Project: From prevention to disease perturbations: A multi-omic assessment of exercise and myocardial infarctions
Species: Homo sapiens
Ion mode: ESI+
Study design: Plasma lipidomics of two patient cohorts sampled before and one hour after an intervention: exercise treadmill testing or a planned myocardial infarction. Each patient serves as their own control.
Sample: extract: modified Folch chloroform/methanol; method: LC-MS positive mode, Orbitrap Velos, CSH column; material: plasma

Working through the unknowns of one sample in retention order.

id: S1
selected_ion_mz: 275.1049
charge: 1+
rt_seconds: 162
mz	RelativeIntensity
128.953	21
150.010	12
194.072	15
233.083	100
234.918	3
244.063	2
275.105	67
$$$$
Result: Tentatively CN=C(NC#N)NCCSCC1N=CN=C1C (C10H16N6S, [M+Na]+). Likely class: Azoles. (p = 0.56).
Ranked candidates for C10H16N6S [M+Na]+: CN=C(NC#N)NCCSCC1N=CN=C1C, p=0.56 | not listed, p=0.44

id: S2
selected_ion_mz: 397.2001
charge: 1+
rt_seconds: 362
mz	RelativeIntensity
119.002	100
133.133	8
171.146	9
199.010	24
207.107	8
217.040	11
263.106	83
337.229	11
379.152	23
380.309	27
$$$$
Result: Ion formula C24H29O5+; adduct and structure open. This scan alone may not settle the call. Much of the strong signal is not assigned to this ion.

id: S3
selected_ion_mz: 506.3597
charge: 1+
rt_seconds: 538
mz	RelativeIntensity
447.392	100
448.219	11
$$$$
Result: Ion formula C26H53NO6P+; adduct and structure open. This scan alone may not settle the call.

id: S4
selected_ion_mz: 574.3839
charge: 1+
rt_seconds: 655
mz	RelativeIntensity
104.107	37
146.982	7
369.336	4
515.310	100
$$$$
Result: Losses from the precursor: C3H9N to 515.310. Likely formula C28H58NO7P ([M+Na]+, ion C28H58NNaO7P+). Likely class: Glycerophospholipids. (p = 0.82)

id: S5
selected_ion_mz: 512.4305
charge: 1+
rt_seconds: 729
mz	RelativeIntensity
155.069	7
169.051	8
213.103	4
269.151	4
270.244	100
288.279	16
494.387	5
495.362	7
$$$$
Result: Candidate ion formulas, none certain: C30H58NO5+, score 0.44. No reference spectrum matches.

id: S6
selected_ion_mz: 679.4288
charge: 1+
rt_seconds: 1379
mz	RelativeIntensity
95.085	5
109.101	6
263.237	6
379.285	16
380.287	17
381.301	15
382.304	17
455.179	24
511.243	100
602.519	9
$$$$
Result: Fragments with one fitting formula: 109.101 C8H13+, 95.085 C7H11+. Formula: undetermined. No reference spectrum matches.

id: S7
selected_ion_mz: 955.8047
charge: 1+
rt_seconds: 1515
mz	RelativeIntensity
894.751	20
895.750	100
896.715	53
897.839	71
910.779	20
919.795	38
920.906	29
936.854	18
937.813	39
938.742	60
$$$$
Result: Ion formula probably C59H107N2O7+. Another ion of the same compound would help confirm this.

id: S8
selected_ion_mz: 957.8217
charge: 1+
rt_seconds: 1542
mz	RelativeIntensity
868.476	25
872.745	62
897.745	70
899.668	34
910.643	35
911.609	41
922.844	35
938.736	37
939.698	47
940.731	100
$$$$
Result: Ion formula probably C59H109N2O7+. Another ion of the same compound would help confirm this.

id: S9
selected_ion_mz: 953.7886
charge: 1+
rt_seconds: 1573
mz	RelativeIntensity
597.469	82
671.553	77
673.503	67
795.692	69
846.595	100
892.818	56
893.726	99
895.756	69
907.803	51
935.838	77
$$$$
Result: Ion formula probably C59H105N2O7+. Another ion of the same compound would help confirm this.

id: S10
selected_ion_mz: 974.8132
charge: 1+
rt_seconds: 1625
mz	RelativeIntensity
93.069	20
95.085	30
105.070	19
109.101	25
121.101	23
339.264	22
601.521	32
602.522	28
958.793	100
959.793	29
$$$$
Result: Ion formula probably C63H108NO6+. This scan alone may not settle the call. (p = 0.74)

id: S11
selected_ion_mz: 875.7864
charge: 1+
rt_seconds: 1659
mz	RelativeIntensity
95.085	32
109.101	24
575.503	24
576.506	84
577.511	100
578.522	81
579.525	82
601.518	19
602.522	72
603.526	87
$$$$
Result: Ion formula C55H104NO6+; adduct and structure open. The selected precursor is its M+1 isotope peak.

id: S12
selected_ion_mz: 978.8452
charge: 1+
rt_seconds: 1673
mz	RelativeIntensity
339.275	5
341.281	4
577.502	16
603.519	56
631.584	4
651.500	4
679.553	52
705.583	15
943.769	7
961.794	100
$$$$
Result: Ion formula C63H112NO6+; adduct and structure open. Likely class: Glycerolipids. (p = 0.95)

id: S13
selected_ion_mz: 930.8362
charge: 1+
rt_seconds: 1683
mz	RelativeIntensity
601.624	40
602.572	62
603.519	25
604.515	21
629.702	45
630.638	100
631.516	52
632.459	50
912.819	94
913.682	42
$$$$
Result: Ion formula C59H110NO6+; adduct and structure open. The selected precursor is its M+2 isotope peak.

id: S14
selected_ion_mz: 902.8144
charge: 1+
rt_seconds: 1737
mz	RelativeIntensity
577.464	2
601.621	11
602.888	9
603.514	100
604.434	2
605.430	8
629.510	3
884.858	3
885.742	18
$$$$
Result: Ion formula C57H108NO6+; adduct and structure open. Much of the strong signal is not assigned to this ion.

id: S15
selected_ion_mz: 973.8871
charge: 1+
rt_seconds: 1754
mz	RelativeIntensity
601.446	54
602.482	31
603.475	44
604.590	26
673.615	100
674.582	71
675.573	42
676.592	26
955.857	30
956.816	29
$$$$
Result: Ion formula probably C61H117N2O6+. Another ion of the same compound would help confirm this. (p = 0.89)
